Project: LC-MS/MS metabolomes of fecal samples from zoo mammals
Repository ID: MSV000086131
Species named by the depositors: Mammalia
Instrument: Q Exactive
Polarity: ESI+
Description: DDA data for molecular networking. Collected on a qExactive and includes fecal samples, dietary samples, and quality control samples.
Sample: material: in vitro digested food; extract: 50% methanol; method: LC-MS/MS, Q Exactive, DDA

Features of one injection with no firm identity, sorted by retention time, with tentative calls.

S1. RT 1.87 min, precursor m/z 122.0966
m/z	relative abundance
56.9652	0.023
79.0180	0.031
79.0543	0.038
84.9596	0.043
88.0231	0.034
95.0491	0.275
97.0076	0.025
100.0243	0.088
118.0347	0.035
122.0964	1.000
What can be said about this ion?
Tentative composition C8H12N+. May be an in-source fragment.

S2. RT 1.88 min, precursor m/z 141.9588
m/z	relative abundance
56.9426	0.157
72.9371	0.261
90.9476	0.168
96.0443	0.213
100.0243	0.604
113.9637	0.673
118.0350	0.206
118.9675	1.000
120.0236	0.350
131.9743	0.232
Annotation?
Likely inorganic or metal-containing ion. Estimated probability 0.80.

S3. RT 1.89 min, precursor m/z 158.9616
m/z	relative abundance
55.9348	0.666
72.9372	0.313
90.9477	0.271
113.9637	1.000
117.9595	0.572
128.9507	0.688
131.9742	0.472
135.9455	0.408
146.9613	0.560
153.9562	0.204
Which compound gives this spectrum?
Likely inorganic or metal-containing ion. Estimated probability 0.80.

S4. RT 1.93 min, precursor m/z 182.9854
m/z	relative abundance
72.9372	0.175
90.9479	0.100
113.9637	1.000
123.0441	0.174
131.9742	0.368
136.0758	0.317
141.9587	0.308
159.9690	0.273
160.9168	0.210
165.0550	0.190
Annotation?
Probably not a sample metabolite as such: iron adduct ion, FeC5H7N2O2+. Estimated probability 0.77.

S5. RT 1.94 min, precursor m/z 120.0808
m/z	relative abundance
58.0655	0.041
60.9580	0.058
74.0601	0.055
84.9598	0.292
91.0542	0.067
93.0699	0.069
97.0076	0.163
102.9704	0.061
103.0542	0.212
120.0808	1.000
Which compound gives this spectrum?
Composition C8H10N+; not identified further. May be an in-source fragment.

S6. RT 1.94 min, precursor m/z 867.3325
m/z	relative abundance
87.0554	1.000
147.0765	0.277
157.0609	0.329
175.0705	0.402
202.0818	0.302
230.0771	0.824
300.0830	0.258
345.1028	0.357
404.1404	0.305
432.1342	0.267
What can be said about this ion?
By mass alone: 157.0609 C6H9N2O3+, 147.0765 C5H11N2O3+, 87.0554 C3H7N2O+.

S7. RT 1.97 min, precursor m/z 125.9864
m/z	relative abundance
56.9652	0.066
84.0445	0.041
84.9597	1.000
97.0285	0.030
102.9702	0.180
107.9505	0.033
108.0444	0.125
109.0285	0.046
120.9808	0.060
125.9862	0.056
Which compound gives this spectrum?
Probably not a sample metabolite as such: calcium adduct ion, CaC3H4NO2+. Estimated probability 0.65.

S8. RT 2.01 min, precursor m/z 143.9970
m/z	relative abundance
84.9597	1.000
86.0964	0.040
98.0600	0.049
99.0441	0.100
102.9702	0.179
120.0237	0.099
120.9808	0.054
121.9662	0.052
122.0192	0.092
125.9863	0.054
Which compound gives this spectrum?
Likely inorganic or metal-containing ion. This scan alone may not settle the call. Estimated probability 0.78.

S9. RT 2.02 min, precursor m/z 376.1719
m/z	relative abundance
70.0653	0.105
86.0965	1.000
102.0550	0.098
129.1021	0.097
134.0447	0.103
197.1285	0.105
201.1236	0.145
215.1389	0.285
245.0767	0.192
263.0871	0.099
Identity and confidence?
Tentatively Ile-Glu-Asp, CCC(C)C(N)C(=O)NC(CCC(=O)O)C(=O)NC(CC(=O)O)C(=O)O or a related isomer (C15H25N3O8, [M+H]+). Likely class: Polypeptides. Estimated probability 0.52.
Fragment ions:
  70.0653 = C4H8N+
  86.0965 = C5H12N+
  102.0550 = C4H8NO2+
  129.1021 = C6H13N2O+
  134.0447 = C4H8NO4+
  197.1285 = C10H17N2O2+
  201.1236 = C9H17N2O3+
  215.1389 = C10H19N2O3+
  245.0767 = C9H13N2O6+
  263.0871 = C9H15N2O7+
Possible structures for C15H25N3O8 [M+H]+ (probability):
  Ile-Glu-Asp, CCC(C)C(N)C(=O)NC(CCC(=O)O)C(=O)NC(CC(=O)O)C(=O)O: 0.33
  Leu-Glu-Asp, CC(C)CC(N)C(=O)NC(CCC(=O)O)C(=O)NC(CC(=O)O)C(=O)O: 0.05
  not listed: 0.62

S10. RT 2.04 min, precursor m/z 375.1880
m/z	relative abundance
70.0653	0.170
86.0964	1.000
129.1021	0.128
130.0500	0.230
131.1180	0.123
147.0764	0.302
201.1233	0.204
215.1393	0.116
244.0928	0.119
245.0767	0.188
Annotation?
Tentatively Leu-Asp-Gln, CC(C)CC(N)C(=O)NC(CC(=O)O)C(=O)NC(CCC(N)=O)C(=O)O or a related isomer (C15H26N4O7, [M+H]+). Likely class: Polypeptides. Estimated probability 0.52.
Fragment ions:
  70.0653 = C4H8N+
  86.0964 = C5H12N+
  129.1021 = C6H13N2O+
  130.0500 = C5H8NO3+
  131.1180 = C6H15N2O+
  147.0764 = C5H11N2O3+
  201.1233 = C9H17N2O3+
  215.1393 = C10H19N2O3+
  244.0928 = C9H14N3O5+
  245.0767 = C9H13N2O6+
Possible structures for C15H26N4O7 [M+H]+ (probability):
  Leu-Asp-Gln, CC(C)CC(N)C(=O)NC(CC(=O)O)C(=O)NC(CCC(N)=O)C(=O)O: 0.16
  not listed: 0.84

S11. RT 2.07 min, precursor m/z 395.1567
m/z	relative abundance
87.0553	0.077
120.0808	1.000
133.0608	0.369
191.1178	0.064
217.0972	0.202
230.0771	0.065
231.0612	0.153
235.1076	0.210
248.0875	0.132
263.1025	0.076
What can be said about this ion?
[M+H]+ of C17H22N4O7; probably Phe-Asp-Asn, NC(=O)CC(NC(=O)C(CC(=O)O)NC(=O)C(N)Cc1ccccc1)C(=O)O or a near isomer. Likely class: Polypeptides. Estimated probability 0.70.
Fragment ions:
  87.0553 = C3H7N2O+
  120.0808 = C8H10N+
  133.0608 = C4H9N2O3+
  191.1178 = C11H15N2O+
  217.0972 = C12H13N2O2+
  230.0771 = C8H12N3O5+
  231.0612 = C8H11N2O6+
  235.1076 = C12H15N2O3+
  248.0875 = C8H14N3O6+
  263.1025 = C13H15N2O4+
Possible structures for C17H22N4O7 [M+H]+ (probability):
  Phe-Asp-Asn, NC(=O)CC(NC(=O)C(CC(=O)O)NC(=O)C(N)Cc1ccccc1)C(=O)O: 0.70
  not listed: 0.30

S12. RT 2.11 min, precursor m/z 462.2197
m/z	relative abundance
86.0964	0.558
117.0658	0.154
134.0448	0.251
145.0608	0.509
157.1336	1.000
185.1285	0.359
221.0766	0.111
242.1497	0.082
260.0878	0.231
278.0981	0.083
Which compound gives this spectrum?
Ion C18H32N5O9+, likely [M+H]+ of C18H31N5O9; structure open. Estimated probability 0.79.
Fragment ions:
  86.0964 = C5H12N+
  117.0658 = C4H9N2O2+
  134.0448 = C4H8NO4+
  145.0608 = C5H9N2O3+
  157.1336 = C8H17N2O+
  185.1285 = C9H17N2O2+
  221.0766 = C7H13N2O6+
  242.1497 = C11H20N3O3+
  260.0878 = C9H14N3O6+
  278.0981 = C9H16N3O7+
Possible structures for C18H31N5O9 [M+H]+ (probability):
  CC(C)CC(NC(=O)C(C)N)C(=O)NC(CC(=O)O)C(=O)NCC(=O)NC(CO)C(=O)O (in silico): 0.11
  CC(C)CC(N)C(=O)NC(C)C(=O)NC(CC(=O)O)C(=O)NC(CO)C(=O)NCC(=O)O (in silico): 0.04
  not listed: 0.85

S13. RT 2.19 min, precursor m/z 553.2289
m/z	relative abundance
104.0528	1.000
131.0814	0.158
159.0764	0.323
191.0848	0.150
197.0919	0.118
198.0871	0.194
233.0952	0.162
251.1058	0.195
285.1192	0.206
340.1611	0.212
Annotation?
Ion C20H37N6O10S+, likely [M+H]+ of C20H36N6O10S; structure open. Estimated probability 0.78.
Fragment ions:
  104.0528 = C4H10NS+
  131.0814 = C5H11N2O2+
  159.0764 = C6H11N2O3+
  197.0919 = C9H13N2O3+
  198.0871 = C8H12N3O3+
  285.1192 = C11H17N4O5+

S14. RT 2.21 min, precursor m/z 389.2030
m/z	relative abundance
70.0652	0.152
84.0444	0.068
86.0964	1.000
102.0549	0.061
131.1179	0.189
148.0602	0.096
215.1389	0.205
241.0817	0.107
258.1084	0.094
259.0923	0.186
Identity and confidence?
Tentatively Leu-Gln-Glu, CC(C)CC(N)C(=O)NC(CCC(N)=O)C(=O)NC(CCC(=O)O)C(=O)O or a related isomer (C16H28N4O7, [M+H]+). Estimated probability 0.51.
Fragment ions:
  70.0652 = C4H8N+
  84.0444 = C4H6NO+
  86.0964 = C5H12N+
  102.0549 = C4H8NO2+
  131.1179 = C6H15N2O+
  148.0602 = C5H10NO4+
  215.1389 = C10H19N2O3+
  241.0817 = C10H13N2O5+
  258.1084 = C10H16N3O5+
  259.0923 = C10H15N2O6+
Possible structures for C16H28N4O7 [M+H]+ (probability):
  Ile-Gln-Glu, CCC(C)C(N)C(=O)NC(CCC(N)=O)C(=O)NC(CCC(=O)O)C(=O)O: 0.17
  Leu-Gln-Glu, CC(C)CC(N)C(=O)NC(CCC(N)=O)C(=O)NC(CCC(=O)O)C(=O)O: 0.11
  not listed: 0.72

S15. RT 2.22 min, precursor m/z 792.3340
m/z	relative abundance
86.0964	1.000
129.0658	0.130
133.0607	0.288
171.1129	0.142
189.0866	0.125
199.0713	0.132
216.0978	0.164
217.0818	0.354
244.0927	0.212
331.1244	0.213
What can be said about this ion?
By mass alone: 171.1129 C8H15N2O2+, 129.0658 C5H9N2O2+, 86.0964 C5H12N+. Often a marker: 86.0964 (leucine or isoleucine immonium); isomers are possible.

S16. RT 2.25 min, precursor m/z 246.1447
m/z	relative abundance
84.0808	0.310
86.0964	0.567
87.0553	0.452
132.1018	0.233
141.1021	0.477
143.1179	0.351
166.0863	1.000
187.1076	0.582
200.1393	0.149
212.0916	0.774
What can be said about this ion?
Tentatively Asn-Leu, CC(C)CC(NC(=O)C(N)CC(N)=O)C(=O)O or a related isomer (C10H19N3O4, [M+H]+). Likely class: Carboxylic acids and derivatives. Estimated probability 0.52.
Fragment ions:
  84.0808 = C5H10N+
  86.0964 = C5H12N+
  87.0553 = C3H7N2O+
  132.1018 = C6H14NO2+
  141.1021 = C7H13N2O+
  143.1179 = C7H15N2O+
  166.0863 = C9H12NO2+ (CH8N2O2 lost)
  187.1076 = C8H15N2O3+ (C2H5NO lost)
  200.1393 = C9H18N3O2+ (CH2O2 lost)
Possible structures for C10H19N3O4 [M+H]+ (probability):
  Asn-Leu, CC(C)CC(NC(=O)C(N)CC(N)=O)C(=O)O: 0.40
  Asparaginyl-Isoleucine, CCC(C)C(NC(=O)C(N)CC(N)=O)C(=O)O: 0.05
  not listed: 0.55

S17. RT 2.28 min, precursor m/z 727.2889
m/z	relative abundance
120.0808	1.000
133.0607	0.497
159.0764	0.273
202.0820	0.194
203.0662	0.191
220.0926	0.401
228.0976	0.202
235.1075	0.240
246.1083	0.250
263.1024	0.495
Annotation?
Ion C29H43N8O14+, likely [M+H]+ of C29H42N8O14; structure open. Estimated probability 0.84.
Fragment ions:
  120.0808 = C8H10N+
  133.0607 = C4H9N2O3+
  159.0764 = C6H11N2O3+
  202.0820 = C7H12N3O4+
  203.0662 = C7H11N2O5+
  220.0926 = C7H14N3O5+
  228.0976 = C9H14N3O4+
  235.1075 = C12H15N2O3+
  246.1083 = C9H16N3O5+
  263.1024 = C13H15N2O4+

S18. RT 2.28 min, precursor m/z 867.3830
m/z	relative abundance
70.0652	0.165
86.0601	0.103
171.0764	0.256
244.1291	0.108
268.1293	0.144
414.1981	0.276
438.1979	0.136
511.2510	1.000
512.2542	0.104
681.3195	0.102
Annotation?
Tentative composition C36H55N10O15+. Estimated probability 0.54.
Fragment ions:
  70.0652 = C4H8N+
  86.0601 = C4H8NO+
  171.0764 = C7H11N2O3+
  244.1291 = C10H18N3O4+
  268.1293 = C12H18N3O4+

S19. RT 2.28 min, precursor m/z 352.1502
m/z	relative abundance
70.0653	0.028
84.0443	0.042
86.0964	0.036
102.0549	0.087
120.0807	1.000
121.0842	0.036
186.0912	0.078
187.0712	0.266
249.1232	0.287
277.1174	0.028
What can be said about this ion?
[M+H]+ of C16H21N3O6; probably Phe-Glu-Gly, NC(Cc1ccccc1)C(=O)NC(CCC(=O)O)C(=O)NCC(=O)O or a near isomer. Likely class: Polypeptides. Estimated probability 0.75.
Fragment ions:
  84.0443 = C4H6NO+
  102.0549 = C4H8NO2+
  120.0807 = C8H10N+
  186.0912 = C12H12NO+
  187.0712 = C7H11N2O4+
  249.1232 = C13H17N2O3+
Possible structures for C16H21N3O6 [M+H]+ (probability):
  Phe-Glu-Gly, NC(Cc1ccccc1)C(=O)NC(CCC(=O)O)C(=O)NCC(=O)O: 0.75
  not listed: 0.25

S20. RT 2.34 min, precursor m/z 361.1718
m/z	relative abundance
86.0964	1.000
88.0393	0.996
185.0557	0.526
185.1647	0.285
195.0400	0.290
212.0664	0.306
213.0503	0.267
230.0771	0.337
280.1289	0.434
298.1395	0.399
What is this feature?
Tentatively Asn-Asp-Ile, CCC(C)C(NC(=O)C(CC(=O)O)NC(=O)C(N)CC(N)=O)C(=O)O or a related isomer (C14H24N4O7, [M+H]+). Likely class: Polypeptides. Estimated probability 0.51.
Fragment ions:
  86.0964 = C5H12N+
  88.0393 = C3H6NO2+
  185.0557 = C7H9N2O4+
  185.1647 = C10H21N2O+
  195.0400 = C8H7N2O4+
  212.0664 = C8H10N3O4+
  213.0503 = C8H9N2O5+
  230.0771 = C8H12N3O5+
  280.1289 = C13H18N3O4+ (CH7NO3 lost)
  298.1395 = C13H20N3O5+ (CH5NO2 lost)
Possible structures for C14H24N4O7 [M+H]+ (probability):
  Asn-Asp-Ile, CCC(C)C(NC(=O)C(CC(=O)O)NC(=O)C(N)CC(N)=O)C(=O)O: 0.31
  Asn-Asp-Leu, CC(C)CC(NC(=O)C(CC(=O)O)NC(=O)C(N)CC(N)=O)C(=O)O: 0.06
  not listed: 0.63

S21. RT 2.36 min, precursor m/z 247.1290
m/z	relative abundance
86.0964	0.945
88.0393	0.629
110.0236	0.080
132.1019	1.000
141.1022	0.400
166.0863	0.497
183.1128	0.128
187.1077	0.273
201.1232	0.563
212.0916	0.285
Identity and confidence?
Ion C10H19N2O5+, likely [M+H]+ of C10H18N2O5; structure open. Likely class: Carboxylic acids and derivatives. Estimated probability 0.97.
Fragment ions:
  86.0964 = C5H12N+
  88.0393 = C3H6NO2+
  110.0236 = C5H4NO2+
  132.1019 = C6H14NO2+
  141.1022 = C7H13N2O+
  166.0863 = C9H12NO2+ (CH7NO3 lost)
  183.1128 = C9H15N2O2+ (CH2O2 + H2O lost)
  187.1077 = C8H15N2O3+ (C2H4O2 lost)
  201.1232 = C9H17N2O3+ (CH2O2 lost)
  212.0916 = C10H14NO4+ (H2O + NH3 lost)
Possible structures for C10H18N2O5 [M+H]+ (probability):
  aspartylleucine, CC(C)CC(NC(=O)C(N)CC(=O)O)C(=O)O: 0.30
  Asp-Ile, CCC(C)C(NC(=O)C(N)CC(=O)O)C(=O)O: 0.23
  not listed: 0.47

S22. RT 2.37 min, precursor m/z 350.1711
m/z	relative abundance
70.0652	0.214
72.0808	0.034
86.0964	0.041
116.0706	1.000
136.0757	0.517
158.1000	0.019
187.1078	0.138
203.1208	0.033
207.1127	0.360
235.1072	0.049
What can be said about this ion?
[M+H]+ of C17H23N3O5; probably Ala-Tyr-Pro, CC(N)C(=O)NC(Cc1ccc(O)cc1)C(=O)N1CCCC1C(=O)O or a near isomer. Likely class: Carboxylic acids and derivatives. Estimated probability 0.72.
Fragment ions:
  70.0652 = C4H8N+
  86.0964 = C5H12N+
  116.0706 = C5H10NO2+
  136.0757 = C8H10NO+
  187.1078 = C8H15N2O3+
  207.1127 = C11H15N2O2+
  235.1072 = C12H15N2O3+
Possible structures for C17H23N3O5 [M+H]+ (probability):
  Ala-Tyr-Pro, CC(N)C(=O)NC(Cc1ccc(O)cc1)C(=O)N1CCCC1C(=O)O: 0.72
  not listed: 0.28

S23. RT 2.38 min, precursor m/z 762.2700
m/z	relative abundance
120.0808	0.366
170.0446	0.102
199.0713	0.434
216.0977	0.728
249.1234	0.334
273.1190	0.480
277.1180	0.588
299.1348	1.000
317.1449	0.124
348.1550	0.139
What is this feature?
By mass alone: 170.0446 C7H8NO4+, 120.0808 C8H10N+. Often a marker: 120.0808 (phenylalanine immonium); isomers are possible.

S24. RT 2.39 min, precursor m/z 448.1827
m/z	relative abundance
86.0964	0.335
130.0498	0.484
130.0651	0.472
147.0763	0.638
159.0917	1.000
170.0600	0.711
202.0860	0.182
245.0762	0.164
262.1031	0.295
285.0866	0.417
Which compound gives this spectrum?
[M+H]+ of C20H25N5O7; probably NC(=O)CCC(NC(=O)C(CC(=O)O)NC(=O)C(N)Cc1c[nH]c2ccccc12)C(=O)O or a near isomer. Likely class: Polypeptides. Estimated probability 0.70.
Fragment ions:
  86.0964 = C5H12N+
  130.0498 = C5H8NO3+
  130.0651 = C9H8N+
  147.0763 = C5H11N2O3+
  159.0917 = C10H11N2+
  170.0600 = C11H8NO+
  202.0860 = C12H12NO2+
  245.0762 = C9H13N2O6+
  262.1031 = C9H16N3O6+
  285.0866 = C15H13N2O4+
Possible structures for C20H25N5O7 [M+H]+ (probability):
  NC(=O)CCC(NC(=O)C(CC(=O)O)NC(=O)C(N)Cc1c[nH]c2ccccc12)C(=O)O: 0.70
  not listed: 0.30

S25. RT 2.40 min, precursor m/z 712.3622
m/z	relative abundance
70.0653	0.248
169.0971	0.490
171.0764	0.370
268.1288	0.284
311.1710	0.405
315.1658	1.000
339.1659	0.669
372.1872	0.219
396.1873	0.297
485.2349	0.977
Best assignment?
Tentative composition C30H50N9O11+. The call may need more than this one scan. Estimated probability 0.57.
Fragment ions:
  70.0653 = C4H8N+
  169.0971 = C8H13N2O2+
  171.0764 = C7H11N2O3+
  268.1288 = C12H18N3O4+
  485.2349 = C20H33N6O8+

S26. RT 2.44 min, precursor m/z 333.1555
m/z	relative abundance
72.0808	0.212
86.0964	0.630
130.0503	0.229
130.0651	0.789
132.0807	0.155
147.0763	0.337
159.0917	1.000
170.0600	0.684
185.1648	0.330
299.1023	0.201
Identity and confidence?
Tentatively tryptophylglutamine, NC(=O)CCC(NC(=O)C(N)Cc1c[nH]c2ccccc12)C(=O)O or a related isomer (C16H20N4O4, [M+H]+). Estimated probability 0.54.
Fragment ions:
  72.0808 = C4H10N+
  86.0964 = C5H12N+
  130.0503 = C5H8NO3+
  130.0651 = C9H8N+
  132.0807 = C9H10N+
  147.0763 = C5H11N2O3+
  159.0917 = C10H11N2+
  170.0600 = C11H8NO+
Possible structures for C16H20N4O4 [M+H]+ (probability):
  tryptophylglutamine, NC(=O)CCC(NC(=O)C(N)Cc1c[nH]c2ccccc12)C(=O)O: 0.54
  Tryptophyl-Gamma-glutamate, NC(CCC(=O)NC(=O)C(N)Cc1c[nH]c2ccccc12)C(=O)O: 0.03
  not listed: 0.43

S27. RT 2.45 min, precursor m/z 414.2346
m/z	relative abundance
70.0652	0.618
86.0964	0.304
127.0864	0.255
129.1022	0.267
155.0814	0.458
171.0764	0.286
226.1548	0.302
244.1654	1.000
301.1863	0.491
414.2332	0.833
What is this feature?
[M+H]+ of C18H31N5O6; probably NCCCCC(NC(=O)C1CCCN1C(=O)CNC(=O)C1CC(O)CN1)C(=O)O or a near isomer. Estimated probability 0.73.
Fragment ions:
  70.0652 = C4H8N+
  86.0964 = C5H12N+
  127.0864 = C6H11N2O+
  129.1022 = C6H13N2O+
  155.0814 = C7H11N2O2+
  171.0764 = C7H11N2O3+
  226.1548 = C11H20N3O2+
  244.1654 = C11H22N3O3+
  301.1863 = C13H25N4O4+
  414.2332 = C18H32N5O6+ precursor
Possible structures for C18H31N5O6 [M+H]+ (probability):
  NCCCCC(NC(=O)C1CCCN1C(=O)CNC(=O)C1CC(O)CN1)C(=O)O: 0.73
  not listed: 0.27

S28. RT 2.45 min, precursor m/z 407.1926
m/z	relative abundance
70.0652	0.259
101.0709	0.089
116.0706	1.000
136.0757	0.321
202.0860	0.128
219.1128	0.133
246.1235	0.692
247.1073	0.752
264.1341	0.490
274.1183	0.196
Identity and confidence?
[M+H]+ of C19H26N4O6; probably Gln-Tyr-Pro, NC(=O)CCC(N)C(=O)NC(Cc1ccc(O)cc1)C(=O)N1CCCC1C(=O)O or a near isomer. Likely class: Carboxylic acids and derivatives. Estimated probability 0.76.
Fragment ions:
  70.0652 = C4H8N+
  101.0709 = C4H9N2O+
  116.0706 = C5H10NO2+
  136.0757 = C8H10NO+
  202.0860 = C12H12NO2+
  219.1128 = C12H15N2O2+
  246.1235 = C13H16N3O2+
  247.1073 = C13H15N2O3+
  264.1341 = C13H18N3O3+
  274.1183 = C14H16N3O3+
Possible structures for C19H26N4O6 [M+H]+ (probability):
  Gln-Tyr-Pro, NC(=O)CCC(N)C(=O)NC(Cc1ccc(O)cc1)C(=O)N1CCCC1C(=O)O: 0.76
  not listed: 0.24

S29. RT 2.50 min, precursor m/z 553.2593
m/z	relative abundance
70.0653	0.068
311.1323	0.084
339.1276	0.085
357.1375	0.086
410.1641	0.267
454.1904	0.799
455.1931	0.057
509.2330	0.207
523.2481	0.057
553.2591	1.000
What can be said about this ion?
Ion C22H38N6NaO9+, likely [M+Na]+ of C22H38N6O9; structure open. Estimated probability 0.90.
Fragment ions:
  70.0653 = C4H8N+
  311.1323 = C11H20N4NaO5+
  339.1276 = C12H20N4NaO6+
  410.1641 = C15H25N5NaO7+
  454.1904 = C17H29N5NaO8+ (C5H9NO lost)
  509.2330 = C20H34N6NaO8+ (C2H4O lost)
  523.2481 = C21H36N6NaO8+ (CH2O lost)
  553.2591 = C22H38N6NaO9+ precursor

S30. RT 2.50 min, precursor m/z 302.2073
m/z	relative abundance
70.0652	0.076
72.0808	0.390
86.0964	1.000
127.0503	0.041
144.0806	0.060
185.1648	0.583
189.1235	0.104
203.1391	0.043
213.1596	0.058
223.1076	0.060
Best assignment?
Tentatively Ile-Val-Ala, CCC(C)C(N)C(=O)NC(C(=O)NC(C)C(=O)O)C(C)C or a related isomer (C14H27N3O4, [M+H]+). Estimated probability 0.51.
Fragment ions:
  70.0652 = C4H8N+
  72.0808 = C4H10N+
  86.0964 = C5H12N+
  127.0503 = C5H7N2O2+
  144.0806 = C10H10N+
  185.1648 = C10H21N2O+
  189.1235 = C8H17N2O3+
  203.1391 = C9H19N2O3+ (C5H9NO lost)
  213.1596 = C11H21N2O2+ (C3H7NO2 lost)
Possible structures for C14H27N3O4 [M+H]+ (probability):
  Ile-Val-Ala, CCC(C)C(N)C(=O)NC(C(=O)NC(C)C(=O)O)C(C)C: 0.24
  Val-Ile-Ala, CCC(C)C(NC(=O)C(N)C(C)C)C(=O)NC(C)C(=O)O: 0.04
  Leu-Val-Ala, CC(C)CC(N)C(=O)NC(C(=O)NC(C)C(=O)O)C(C)C: 0.03
  not listed: 0.69

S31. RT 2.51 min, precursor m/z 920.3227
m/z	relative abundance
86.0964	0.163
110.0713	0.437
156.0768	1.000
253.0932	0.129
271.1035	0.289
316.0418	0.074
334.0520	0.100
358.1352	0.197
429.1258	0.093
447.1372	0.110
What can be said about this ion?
By mass alone: 156.0768 C6H10N3O2+, 110.0713 C5H8N3+, 86.0964 C5H12N+. Often a marker: 110.0713 (histidine immonium), 86.0964 (leucine or isoleucine immonium); isomers are possible.

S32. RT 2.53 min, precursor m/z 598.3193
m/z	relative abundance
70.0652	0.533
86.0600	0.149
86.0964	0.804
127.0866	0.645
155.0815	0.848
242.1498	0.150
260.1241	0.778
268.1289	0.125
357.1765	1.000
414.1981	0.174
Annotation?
Ion C26H44N7O9+, likely [M+H]+ of C26H43N7O9; structure open. Likely class: Polypeptides. Estimated probability 0.86.
Fragment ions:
  70.0652 = C4H8N+
  86.0600 = C4H8NO+
  86.0964 = C5H12N+
  127.0866 = C6H11N2O+
  155.0815 = C7H11N2O2+
  242.1498 = C11H20N3O3+
  260.1241 = C10H18N3O5+
  268.1289 = C12H18N3O4+
  357.1765 = C15H25N4O6+
  414.1981 = C17H28N5O7+

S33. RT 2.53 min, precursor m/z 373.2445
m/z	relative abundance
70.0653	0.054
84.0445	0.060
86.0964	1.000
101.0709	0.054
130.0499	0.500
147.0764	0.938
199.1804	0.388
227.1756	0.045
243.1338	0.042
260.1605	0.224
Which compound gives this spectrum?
Tentatively Ile-Ile-Gln, CCC(C)C(N)C(=O)NC(C(=O)NC(CCC(N)=O)C(=O)O)C(C)CC or a related isomer (C17H32N4O5, [M+H]+). Likely class: Polypeptides. Estimated probability 0.52.
Fragment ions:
  70.0653 = C4H8N+
  84.0445 = C4H6NO+
  86.0964 = C5H12N+
  101.0709 = C4H9N2O+
  130.0499 = C5H8NO3+
  147.0764 = C5H11N2O3+
  199.1804 = C11H23N2O+
  227.1756 = C12H23N2O2+
  243.1338 = C11H19N2O4+
  260.1605 = C11H22N3O4+
Possible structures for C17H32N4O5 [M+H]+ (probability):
  Leu-Leu-Gln, CC(C)CC(N)C(=O)NC(CC(C)C)C(=O)NC(CCC(N)=O)C(=O)O: 0.12
  Ile-Ile-Gln, CCC(C)C(N)C(=O)NC(C(=O)NC(CCC(N)=O)C(=O)O)C(C)CC: 0.09
  Leu-Ile-Gln, CCC(C)C(NC(=O)C(N)CC(C)C)C(=O)NC(CCC(N)=O)C(=O)O: 0.08
  Ile-Leu-Gln, CCC(C)C(N)C(=O)NC(CC(C)C)C(=O)NC(CCC(N)=O)C(=O)O: 0.07
  not listed: 0.64

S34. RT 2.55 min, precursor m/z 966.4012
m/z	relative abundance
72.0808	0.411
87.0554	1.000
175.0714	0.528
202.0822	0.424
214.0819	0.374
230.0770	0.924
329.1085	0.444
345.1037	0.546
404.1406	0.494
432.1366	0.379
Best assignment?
By mass alone: 87.0554 C3H7N2O+, 72.0808 C4H10N+.
